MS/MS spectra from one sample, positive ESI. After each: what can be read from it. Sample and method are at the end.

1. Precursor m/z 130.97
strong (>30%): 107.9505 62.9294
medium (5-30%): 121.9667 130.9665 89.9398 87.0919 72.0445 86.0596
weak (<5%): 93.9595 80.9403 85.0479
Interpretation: Likely inorganic or metal-containing ion. It comes off at 451 s.

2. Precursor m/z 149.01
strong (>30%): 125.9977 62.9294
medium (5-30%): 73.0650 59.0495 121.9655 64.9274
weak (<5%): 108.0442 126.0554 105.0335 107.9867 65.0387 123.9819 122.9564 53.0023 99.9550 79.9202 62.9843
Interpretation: Unknown. It comes off at 451 s.

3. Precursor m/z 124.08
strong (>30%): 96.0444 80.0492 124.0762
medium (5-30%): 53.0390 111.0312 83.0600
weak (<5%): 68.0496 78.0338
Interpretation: Unassigned. It comes off at 452 s.

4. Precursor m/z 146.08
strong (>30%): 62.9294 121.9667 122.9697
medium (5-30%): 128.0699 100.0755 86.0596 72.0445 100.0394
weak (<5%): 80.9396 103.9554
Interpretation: Small ions: 100.0755 C5H10NO+, 100.0394 C4H6NO2+, 86.0596 C4H8NO+, 72.0445 C3H6NO+. It comes off at 452 s.

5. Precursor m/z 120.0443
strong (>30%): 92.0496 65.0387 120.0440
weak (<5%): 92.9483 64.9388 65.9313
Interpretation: Small ions: 92.0496 C6H6N+, 65.0387 C5H5+. It comes off at 453 s.

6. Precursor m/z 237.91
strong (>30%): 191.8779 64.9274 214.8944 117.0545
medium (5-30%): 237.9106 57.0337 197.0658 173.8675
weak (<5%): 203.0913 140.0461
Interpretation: Likely inorganic or metal-containing ion. It comes off at 454 s.

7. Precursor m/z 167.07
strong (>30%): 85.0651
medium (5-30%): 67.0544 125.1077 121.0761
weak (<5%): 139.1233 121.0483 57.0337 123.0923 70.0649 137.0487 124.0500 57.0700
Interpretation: Small ions: 121.0761 C7H9N2+, 85.0651 C5H9O+, 67.0544 C5H7+. It comes off at 455 s.

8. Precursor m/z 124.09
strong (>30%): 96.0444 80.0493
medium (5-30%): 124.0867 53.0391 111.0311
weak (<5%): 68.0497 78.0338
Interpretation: Unassigned. It comes off at 456 s.

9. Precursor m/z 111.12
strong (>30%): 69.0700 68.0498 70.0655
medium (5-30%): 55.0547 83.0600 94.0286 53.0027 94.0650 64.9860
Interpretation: Not annotated. It comes off at 457 s.

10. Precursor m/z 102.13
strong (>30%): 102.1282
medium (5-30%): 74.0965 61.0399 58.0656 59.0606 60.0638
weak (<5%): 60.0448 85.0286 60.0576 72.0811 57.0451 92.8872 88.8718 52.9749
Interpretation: Small ions: 72.0811 C4H10N+, 58.0656 C3H8N+. It comes off at 457 s.

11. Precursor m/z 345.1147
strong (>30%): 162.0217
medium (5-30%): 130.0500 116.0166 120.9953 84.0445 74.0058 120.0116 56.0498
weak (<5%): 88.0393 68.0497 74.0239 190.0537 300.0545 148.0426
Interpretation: Small ions: 130.0500 C5H8NO3+, 84.0445 C4H6NO+, 56.0498 C3H6N+. It comes off at 457 s.

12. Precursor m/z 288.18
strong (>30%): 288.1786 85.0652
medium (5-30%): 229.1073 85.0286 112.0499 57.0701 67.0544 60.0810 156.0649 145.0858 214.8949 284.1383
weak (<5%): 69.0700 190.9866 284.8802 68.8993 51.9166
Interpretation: Small ions: 145.0858 C7H13O3+, 85.0652 C5H9O+, 85.0286 C4H5O2+, 69.0700 C5H9+, 67.0544 C5H7+, 60.0810 C3H10N+, 57.0701 C4H9+. Commonly read as 85.0286 (the acylcarnitine marker), though other structures fit. It comes off at 458 s.

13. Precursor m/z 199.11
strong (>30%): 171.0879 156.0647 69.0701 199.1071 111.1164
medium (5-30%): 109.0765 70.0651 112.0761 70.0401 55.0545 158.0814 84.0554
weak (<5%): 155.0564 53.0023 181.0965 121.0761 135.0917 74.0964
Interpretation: Small ions: 112.0761 C6H10NO+, 111.1164 C8H15+, 109.0765 C6H9N2+, 69.0701 C5H9+, 55.0545 C4H7+. It comes off at 458 s.

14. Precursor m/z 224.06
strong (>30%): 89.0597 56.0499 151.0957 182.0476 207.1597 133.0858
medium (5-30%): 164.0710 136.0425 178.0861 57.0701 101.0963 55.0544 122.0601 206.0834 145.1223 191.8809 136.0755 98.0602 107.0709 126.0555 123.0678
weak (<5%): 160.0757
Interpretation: Small ions: 136.0755 C8H10NO+, 133.0858 C6H13O3+, 122.0601 C7H8NO+, 101.0963 C6H13O+, 98.0602 C5H8NO+, 89.0597 C4H9O2+, 57.0701 C4H9+, 56.0499 C3H6N+, 55.0544 C4H7+. Commonly read as 133.0858 (polyethylene glycol unit), 89.0597 (polyethylene glycol unit), though other structures fit. It comes off at 458 s.

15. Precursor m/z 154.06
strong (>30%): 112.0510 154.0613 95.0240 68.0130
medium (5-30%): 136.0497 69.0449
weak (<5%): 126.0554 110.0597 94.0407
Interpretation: Small ions: 112.0510 C4H6N3O+, 95.0240 C4H3N2O+, 69.0449 C3H5N2+, 68.0130 C3H2NO+. It comes off at 459 s.

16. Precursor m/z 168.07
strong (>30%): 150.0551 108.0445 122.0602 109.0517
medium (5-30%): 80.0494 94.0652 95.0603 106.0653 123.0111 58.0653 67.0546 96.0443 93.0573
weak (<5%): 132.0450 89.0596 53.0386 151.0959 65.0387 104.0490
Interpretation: Small ions: 106.0653 C7H8N+, 95.0603 C5H7N2+, 94.0652 C6H8N+, 58.0653 C3H8N+. It comes off at 459 s.

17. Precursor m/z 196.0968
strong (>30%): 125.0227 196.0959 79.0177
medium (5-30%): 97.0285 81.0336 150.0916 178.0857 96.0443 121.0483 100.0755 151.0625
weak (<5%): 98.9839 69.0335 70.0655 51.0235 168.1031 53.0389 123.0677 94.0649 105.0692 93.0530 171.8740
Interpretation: Small ions: 150.0916 C9H12NO+, 100.0755 C5H10NO+, 97.0285 C5H5O2+, 96.0443 C5H6NO+, 81.0336 C5H5O+, 79.0177 C5H3O+. It comes off at 460 s.

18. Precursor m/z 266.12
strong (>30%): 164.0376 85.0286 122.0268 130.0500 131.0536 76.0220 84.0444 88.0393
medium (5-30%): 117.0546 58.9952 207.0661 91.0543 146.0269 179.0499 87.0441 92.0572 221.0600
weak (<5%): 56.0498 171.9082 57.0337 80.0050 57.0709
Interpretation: Small ions: 91.0543 C7H7+, 88.0393 C3H6NO2+, 87.0441 C4H7O2+, 85.0286 C4H5O2+, 84.0444 C4H6NO+. Commonly read as 84.0444 (glutamate or glutamine fragment), though other structures fit. It comes off at 460 s.

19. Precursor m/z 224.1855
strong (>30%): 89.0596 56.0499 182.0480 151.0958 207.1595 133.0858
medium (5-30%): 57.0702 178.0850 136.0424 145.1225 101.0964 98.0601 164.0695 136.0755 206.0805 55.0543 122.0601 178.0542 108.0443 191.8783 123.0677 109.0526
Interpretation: No annotation. It comes off at 461 s.

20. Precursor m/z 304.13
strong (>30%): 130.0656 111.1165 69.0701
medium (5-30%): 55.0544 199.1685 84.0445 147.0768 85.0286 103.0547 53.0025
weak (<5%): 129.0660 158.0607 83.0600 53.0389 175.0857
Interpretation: Small ions: 111.1165 C8H15+, 103.0547 C8H7+, 85.0286 C4H5O2+, 84.0445 C4H6NO+, 69.0701 C5H9+, 55.0544 C4H7+. It comes off at 461 s.

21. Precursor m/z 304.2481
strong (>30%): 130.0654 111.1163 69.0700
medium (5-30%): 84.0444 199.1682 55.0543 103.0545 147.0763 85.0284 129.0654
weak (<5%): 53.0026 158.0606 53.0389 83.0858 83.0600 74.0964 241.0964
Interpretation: Small ions: 103.0545 C8H7+, 85.0284 C4H5O2+, 84.0444 C4H6NO+, 69.0700 C5H9+, 55.0543 C4H7+. It comes off at 462 s.

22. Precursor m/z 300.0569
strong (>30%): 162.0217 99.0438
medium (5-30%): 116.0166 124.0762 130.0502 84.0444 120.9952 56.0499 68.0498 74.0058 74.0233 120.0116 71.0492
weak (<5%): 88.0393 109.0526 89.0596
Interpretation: Small ions: 99.0438 C5H7O2+, 84.0444 C4H6NO+, 74.0233 C2H4NO2+, 71.0492 C4H7O+, 68.0498 C4H6N+, 56.0499 C3H6N+. It comes off at 463 s.

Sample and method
Species: Homo sapiens
Mass spectrometer: Q Exactive
Extract: chloroform/methanol/water (1:3:1)
Smoking: ExSmoker
Material: urine
Method: pHILIC, Q Exactive, positive mode MS/MS
Clinical group: resistant hypertension patients
Data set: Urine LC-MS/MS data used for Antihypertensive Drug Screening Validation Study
Keywords: urine, drug screening, metabolomics, antihypertensives, human, metabolism
